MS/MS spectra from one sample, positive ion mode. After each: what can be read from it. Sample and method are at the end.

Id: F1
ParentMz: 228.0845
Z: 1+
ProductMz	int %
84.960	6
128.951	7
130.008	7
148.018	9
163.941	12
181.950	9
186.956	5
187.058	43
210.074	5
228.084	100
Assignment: Neutral losses: H2O to 210.074. Best ion formula, uncertain: C8H15NNaO5+. This spectrum alone may not be enough to confirm it. RT = 1.1 min

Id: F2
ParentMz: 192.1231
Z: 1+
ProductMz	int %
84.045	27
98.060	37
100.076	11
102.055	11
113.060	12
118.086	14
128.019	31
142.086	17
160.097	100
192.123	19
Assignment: Neutral losses: CH4O to 160.097. Fragments: 160.097 C7H14NO3+, 142.086 C7H12NO2+, 118.086 C5H12NO2+, 113.060 C6H9O2+, 98.060 C5H8NO+, 84.045 C4H6NO+. Ion C8H18NO4+, likely [M+H]+ of C8H17NO4; structure open. Likely class: Organooxygen compounds. RT = 1.1 min

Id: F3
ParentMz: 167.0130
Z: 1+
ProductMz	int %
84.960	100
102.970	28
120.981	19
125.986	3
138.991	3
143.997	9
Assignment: Likely inorganic or metal-containing ion. RT = 1.1 min

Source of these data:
Source given for the study: environmental samples
Mass spectrometer: Q Exactive
Study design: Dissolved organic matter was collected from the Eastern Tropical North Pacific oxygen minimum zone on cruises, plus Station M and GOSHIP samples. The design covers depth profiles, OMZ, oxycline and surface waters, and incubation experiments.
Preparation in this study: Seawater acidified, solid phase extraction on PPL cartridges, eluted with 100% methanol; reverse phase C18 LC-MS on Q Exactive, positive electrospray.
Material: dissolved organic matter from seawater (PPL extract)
Extract: solid phase extraction (PPL), methanol
Method: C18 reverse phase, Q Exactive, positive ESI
Project: Lab ETNP 2017 and 2018
